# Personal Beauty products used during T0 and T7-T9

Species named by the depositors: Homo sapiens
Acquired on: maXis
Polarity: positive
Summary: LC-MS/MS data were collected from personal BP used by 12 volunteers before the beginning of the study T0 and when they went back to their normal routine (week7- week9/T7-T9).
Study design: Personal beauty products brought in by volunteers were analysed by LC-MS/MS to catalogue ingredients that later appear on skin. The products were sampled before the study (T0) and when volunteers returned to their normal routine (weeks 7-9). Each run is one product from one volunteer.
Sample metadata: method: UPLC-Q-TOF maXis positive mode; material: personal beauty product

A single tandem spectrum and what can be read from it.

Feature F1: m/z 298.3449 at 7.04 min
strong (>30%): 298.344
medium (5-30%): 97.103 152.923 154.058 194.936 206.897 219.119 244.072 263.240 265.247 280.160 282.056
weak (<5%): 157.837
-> Tentative composition C20H44N+. A better scan would help confirm this.
